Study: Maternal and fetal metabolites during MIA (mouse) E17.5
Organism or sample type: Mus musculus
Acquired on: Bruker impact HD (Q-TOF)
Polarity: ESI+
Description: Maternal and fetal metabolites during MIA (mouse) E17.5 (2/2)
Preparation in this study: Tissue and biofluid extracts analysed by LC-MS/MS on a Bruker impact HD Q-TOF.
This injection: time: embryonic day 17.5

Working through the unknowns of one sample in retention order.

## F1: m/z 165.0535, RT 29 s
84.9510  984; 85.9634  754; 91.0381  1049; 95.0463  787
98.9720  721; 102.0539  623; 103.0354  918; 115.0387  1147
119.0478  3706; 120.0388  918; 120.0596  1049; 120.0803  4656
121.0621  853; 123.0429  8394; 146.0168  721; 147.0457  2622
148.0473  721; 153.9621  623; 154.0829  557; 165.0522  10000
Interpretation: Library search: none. No confident formula. Precursor loses C2H2O to 123.0429, CO2 to 121.0621, CH2O2 to 119.0478. Small ions: 115.0387 C5H7O3+, 102.0539 C4H8NO2+.

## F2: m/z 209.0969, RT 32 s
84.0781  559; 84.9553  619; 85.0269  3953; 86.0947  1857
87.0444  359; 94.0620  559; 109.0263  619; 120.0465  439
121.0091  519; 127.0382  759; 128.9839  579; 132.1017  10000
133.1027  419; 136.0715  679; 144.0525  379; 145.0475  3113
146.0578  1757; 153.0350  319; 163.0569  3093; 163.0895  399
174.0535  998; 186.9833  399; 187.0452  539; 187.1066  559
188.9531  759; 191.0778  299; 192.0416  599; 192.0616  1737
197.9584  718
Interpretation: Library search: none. No confident formula. Small ions: 132.1017 C6H14NO2+.

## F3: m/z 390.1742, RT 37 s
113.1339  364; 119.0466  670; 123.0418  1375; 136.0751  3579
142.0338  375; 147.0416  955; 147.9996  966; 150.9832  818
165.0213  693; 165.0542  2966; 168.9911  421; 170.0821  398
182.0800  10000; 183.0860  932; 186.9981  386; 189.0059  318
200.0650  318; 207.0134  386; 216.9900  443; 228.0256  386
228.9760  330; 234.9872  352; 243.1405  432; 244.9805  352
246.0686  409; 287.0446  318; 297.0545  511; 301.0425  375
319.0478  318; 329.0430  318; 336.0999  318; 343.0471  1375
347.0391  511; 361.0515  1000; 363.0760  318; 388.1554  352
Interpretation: Best ion formula, uncertain: C17H28NO9+. Estimated probability 0.56.
Peak formulas, by exact mass: 123.0418 = C7H7O2+; 136.0751 = C8H10NO+; 147.0416 = C9H7O2+; 165.0542 = C9H9O3+; 182.0800 = C9H12NO3+
